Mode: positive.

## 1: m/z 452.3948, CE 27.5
**Very strong (> 50 %)** 89.060, 133.086, 145.123 [C8H17O2+], 155.071 [C8H11O3+], 163.133 [C8H19O3+]
**Strong (15–50 %)** 97.006, 107.071 [C4H11O3+], 217.107, 239.149 [C10H23O6+], 255.160, 317.196
**Medium (4–15 %)** 57.071 [C4H9+], 80.949, 97.010, 101.097 [C6H13O+], 111.045 [C6H7O2+], 149.117 [C7H17O3+], 151.097 [C6H15O4+], 157.086 [C8H13O3+], 173.081 [C8H13O4+], 261.134, 273.171
Call: Likely formula C24H50O6 ([M+NH4]+, ion C24H54NO6+). The spectrum may be mixed. tR 319 s.
Ranked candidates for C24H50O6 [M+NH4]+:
CCCCCCCCCCCCCCOCCOCCOCCOCCOCCO (19%)
CCCCCCCCCCOCCOCCOCCOCCOCCOCCCC (9%)
not listed (72%)

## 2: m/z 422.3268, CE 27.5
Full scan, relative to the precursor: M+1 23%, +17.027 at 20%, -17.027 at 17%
**Very strong (> 50 %)** 149.024 [C8H5O3+]
**Strong (15–50 %)** 57.071 [C4H9+], 71.086 [C5H11+], 80.949, 82.946, 90.977, 167.034 [C8H7O4+], 209.081 [C11H13O4+]
**Medium (4–15 %)** 89.060, 97.006, 97.009, 113.133 [C8H17+], 127.112 [C8H15O+], 133.086, 158.965, 164.921, 191.071 [C11H11O3+], 195.124, 218.920, 226.952, 245.803, 306.853
Call: Likely formula C25H40O4 ([M+NH4]+, ion C25H44NO4+). tR 321 s.
Ranked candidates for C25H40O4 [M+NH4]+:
3-O-nonyl 1-O-octyl benzene-1,3-dicarboxylate, CCCCCCCCCOC(=O)c1cccc(C(=O)OCCCCCCCC)c1 (4%)
1-O-propyl 3-O-tetradecyl benzene-1,3-dicarboxylate, CCCCCCCCCCCCCCOC(=O)c1cccc(C(=O)OCCC)c1 (4%)
1-O-propyl 4-O-tetradecyl benzene-1,4-dicarboxylate, CCCCCCCCCCCCCCOC(=O)c1ccc(C(=O)OCCC)cc1 (4%)
not listed (88%)

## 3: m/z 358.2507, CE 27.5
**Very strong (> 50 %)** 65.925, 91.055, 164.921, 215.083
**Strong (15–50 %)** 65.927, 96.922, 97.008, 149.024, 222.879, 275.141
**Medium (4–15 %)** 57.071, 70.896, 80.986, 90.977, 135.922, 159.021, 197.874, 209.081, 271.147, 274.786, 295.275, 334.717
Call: By mass alone: 91.055 C7H7+, 57.071 C4H9+. Formula: undetermined. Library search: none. The spectrum may be mixed. tR 321 s.

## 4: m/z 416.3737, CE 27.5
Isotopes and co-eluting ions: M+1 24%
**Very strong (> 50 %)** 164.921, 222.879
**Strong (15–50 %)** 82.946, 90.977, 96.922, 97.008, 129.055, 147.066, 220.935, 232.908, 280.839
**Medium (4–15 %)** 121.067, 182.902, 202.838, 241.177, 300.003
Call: Best ion formula, uncertain: C24H50NO4+. This scan alone may not settle the call. Some main peaks are unassigned, so the spectrum may be mixed. tR 322 s.

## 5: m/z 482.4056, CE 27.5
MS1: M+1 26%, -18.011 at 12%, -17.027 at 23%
**Very strong (> 50 %)** 66.055, 89.060, 133.086
**Strong (15–50 %)** 97.007, 149.118 [C7H17O3+], 177.112, 283.175 [C12H27O7+]
**Medium (4–15 %)** 57.071 [C4H9+], 71.086 [C5H11+], 80.949, 85.102 [C6H13+], 90.977, 107.071 [C4H11O3+], 195.123 [C8H19O5+], 205.074, 218.920, 220.934, 288.922, 306.852, 357.148, 447.046, 451.962
Call: Likely formula C25H52O7 ([M+NH4]+, ion C25H56NO7+). Likely class: Organooxygen compounds. tR 321 s.
Ranked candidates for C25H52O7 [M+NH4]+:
CCCCCCCCCCCCCOCCOCCOCCOCCOCCOCCO (27%)
CCCCCCCCCCCC(C)OCCOCCOCCOCCOCCOCCO (in silico) (8%)
not listed (65%)

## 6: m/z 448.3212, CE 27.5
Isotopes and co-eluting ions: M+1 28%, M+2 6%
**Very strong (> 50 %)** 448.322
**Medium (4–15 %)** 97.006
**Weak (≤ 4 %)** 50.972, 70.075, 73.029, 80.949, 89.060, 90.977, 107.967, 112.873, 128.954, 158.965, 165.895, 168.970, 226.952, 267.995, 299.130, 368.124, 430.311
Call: By mass alone: 89.060 C4H9O2+, 73.029 C3H5O2+. Formula: undetermined. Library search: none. tR 320 s.

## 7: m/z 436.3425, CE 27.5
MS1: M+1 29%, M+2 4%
**Very strong (> 50 %)** 149.024 [C8H5O3+]
**Strong (15–50 %)** 57.071 [C4H9+], 71.086 [C5H11+], 167.034 [C8H7O4+]
**Medium (4–15 %)** 191.071 [C11H11O3+], 209.081 [C11H13O4+]
**Weak (≤ 4 %)** 113.133, 232.909
Call: Likely formula C26H42O4 ([M+NH4]+, ion C26H46NO4+). Likely class: Benzene and substituted derivatives. tR 320 s.
Ranked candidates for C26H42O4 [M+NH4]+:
Dinonyl phthalate, CCCCCCCCCOC(=O)c1ccccc1C(=O)OCCCCCCCCC (11%)
Octyl decyl phthalate, CCCCCCCCCCOC(=O)c1ccccc1C(=O)OCCCCCCCC (5%)
1-O-heptyl 2-O-undecyl benzene-1,2-dicarboxylate, CCCCCCCCCCCOC(=O)c1ccccc1C(=O)OCCCCCCC (4%)
bis(2-ethylheptyl) benzene-1,2-dicarboxylate, CCCCCC(CC)COC(=O)c1ccccc1C(=O)OCC(CC)CCCCC (3%)
not listed (77%)

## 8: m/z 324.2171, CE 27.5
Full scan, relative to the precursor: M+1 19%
**Very strong (> 50 %)** 97.006, 149.024 [C8H5O3+]
**Strong (15–50 %)** 57.071 [C4H9+], 80.948, 101.060 [C5H9O2+], 191.071
**Medium (4–15 %)** 52.987, 59.050 [C3H7O+], 87.045 [C4H7O2+], 89.060, 119.985, 122.845, 150.180, 151.921, 155.003, 166.079, 203.891, 205.086, 209.081 [C11H13O4+]
Call: Likely formula C18H26O4 ([M+NH4]+, ion C18H30NO4+). Likely class: Benzene and substituted derivatives. tR 323 s.
Ranked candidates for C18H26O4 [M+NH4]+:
2-O-heptyl 1-O-propyl benzene-1,2-dicarboxylate, CCCCCCCOC(=O)c1ccccc1C(=O)OCCC (16%)
CCCOC(=O)c1ccccc1C(=O)OC(C(C)C)C(C)C (6%)
4-O-heptyl 1-O-propyl benzene-1,4-dicarboxylate, CCCCCCCOC(=O)c1ccc(C(=O)OCCC)cc1 (5%)
3-O-heptyl 1-O-propyl benzene-1,3-dicarboxylate, CCCCCCCOC(=O)c1cccc(C(=O)OCCC)c1 (3%)
not listed (70%)

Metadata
Organism or sample type: Homo sapiens
Acquired on: Thermo Q Exactive Orbitrap
Preparation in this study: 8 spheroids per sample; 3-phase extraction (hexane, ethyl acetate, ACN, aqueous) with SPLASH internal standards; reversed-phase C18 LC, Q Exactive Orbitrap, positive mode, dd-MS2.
Treatment: adipogenic differentiation cocktail
Extract: hexane phase
Method: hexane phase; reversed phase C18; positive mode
Strain: TERT-hWA
Material: Adipocyte spheroids
Time: day 12
Dataset: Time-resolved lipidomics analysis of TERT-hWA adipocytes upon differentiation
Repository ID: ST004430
